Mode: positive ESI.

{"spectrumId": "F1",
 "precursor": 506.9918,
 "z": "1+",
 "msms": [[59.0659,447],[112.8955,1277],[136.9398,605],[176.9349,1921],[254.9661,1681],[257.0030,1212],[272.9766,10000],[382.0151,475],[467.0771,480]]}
Reads as inorganic or metal-containing ion. Observed at 1.5 min.

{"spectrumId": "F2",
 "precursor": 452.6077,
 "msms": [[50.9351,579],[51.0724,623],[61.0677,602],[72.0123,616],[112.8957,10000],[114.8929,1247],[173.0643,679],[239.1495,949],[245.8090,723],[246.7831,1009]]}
Reads as inorganic or metal-containing ion. Observed at 2.2 min.

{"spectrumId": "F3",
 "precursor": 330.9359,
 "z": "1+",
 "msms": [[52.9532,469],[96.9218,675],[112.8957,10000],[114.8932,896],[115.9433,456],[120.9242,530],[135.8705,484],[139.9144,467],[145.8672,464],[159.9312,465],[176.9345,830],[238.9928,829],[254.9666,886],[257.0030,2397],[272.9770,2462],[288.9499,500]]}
Reads as inorganic or metal-containing ion. Observed at 1.6 min.

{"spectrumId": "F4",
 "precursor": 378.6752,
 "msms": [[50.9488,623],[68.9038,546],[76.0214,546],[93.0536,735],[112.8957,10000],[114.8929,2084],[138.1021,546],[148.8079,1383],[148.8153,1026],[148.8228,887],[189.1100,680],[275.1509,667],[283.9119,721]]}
Reads as inorganic or metal-containing ion. Observed at 2.0 min.

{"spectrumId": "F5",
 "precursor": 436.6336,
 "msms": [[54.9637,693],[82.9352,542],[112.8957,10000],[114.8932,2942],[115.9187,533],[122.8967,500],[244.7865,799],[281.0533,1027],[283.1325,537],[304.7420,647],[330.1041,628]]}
Reads as inorganic or metal-containing ion. Observed at 2.6 min.

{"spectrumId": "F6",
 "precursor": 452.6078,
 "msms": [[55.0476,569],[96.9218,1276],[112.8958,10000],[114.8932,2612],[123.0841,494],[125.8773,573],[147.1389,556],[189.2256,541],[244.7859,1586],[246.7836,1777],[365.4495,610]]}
Reads as inorganic or metal-containing ion. Observed at 3.0 min.

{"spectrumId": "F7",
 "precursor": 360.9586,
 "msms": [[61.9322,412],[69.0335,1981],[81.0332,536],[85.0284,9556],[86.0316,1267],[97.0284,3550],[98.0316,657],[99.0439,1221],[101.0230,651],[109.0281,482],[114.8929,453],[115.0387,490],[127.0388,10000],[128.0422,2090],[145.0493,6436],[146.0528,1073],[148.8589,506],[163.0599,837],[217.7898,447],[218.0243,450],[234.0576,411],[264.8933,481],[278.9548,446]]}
Candidate ion formulas, none certain: C12H11BrClN2O4+ (70% of fragment height). Low-mass fragments fit 127.0388 C6H7O3+, 101.0230 C4H5O3+, 99.0439 C5H7O2+, 97.0284 C5H5O2+, 85.0284 C4H5O2+, 81.0332 C5H5O+, 69.0335 C4H5O+. Observed at 5.7 min.

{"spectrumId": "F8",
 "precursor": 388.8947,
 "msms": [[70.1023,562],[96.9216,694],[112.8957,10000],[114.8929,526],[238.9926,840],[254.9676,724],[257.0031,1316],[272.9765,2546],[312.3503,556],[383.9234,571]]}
Reads as inorganic or metal-containing ion. Observed at 1.6 min.

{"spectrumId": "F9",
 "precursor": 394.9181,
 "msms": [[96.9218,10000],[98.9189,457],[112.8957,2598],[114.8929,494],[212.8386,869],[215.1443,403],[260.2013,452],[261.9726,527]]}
Reads as inorganic or metal-containing ion. Observed at 2.8 min.

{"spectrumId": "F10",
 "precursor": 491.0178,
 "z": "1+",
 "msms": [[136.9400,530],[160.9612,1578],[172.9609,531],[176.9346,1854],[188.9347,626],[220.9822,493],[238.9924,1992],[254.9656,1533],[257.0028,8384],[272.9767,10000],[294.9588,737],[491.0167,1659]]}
Reads as inorganic or metal-containing ion. Observed at 1.5 min.

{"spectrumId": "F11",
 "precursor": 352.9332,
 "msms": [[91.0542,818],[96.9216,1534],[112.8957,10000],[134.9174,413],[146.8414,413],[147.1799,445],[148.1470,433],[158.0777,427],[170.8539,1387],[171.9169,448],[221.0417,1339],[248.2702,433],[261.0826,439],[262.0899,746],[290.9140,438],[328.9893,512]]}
Reads as inorganic or metal-containing ion. Observed at 2.6 min.

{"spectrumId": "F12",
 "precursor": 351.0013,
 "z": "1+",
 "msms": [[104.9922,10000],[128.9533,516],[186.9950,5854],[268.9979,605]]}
Reads as salt cluster ion (C8H12O8Na5+). Observed at 5.8 min.

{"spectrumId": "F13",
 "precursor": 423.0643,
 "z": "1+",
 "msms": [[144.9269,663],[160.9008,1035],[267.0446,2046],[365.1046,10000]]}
Reads as metal adduct ion. Observed at 7.1 min.

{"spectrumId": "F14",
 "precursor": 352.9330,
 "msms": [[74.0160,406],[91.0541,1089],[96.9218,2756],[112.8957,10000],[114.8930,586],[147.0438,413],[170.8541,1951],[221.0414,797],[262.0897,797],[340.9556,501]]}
Reads as inorganic or metal-containing ion. Observed at 3.1 min.

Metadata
Acquired on: Thermo Fusion
Sample: run type: standard; method: positive ion mode; material: metabolite standards
Data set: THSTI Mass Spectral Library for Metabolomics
Keywords: metabolomics, standards
Accession: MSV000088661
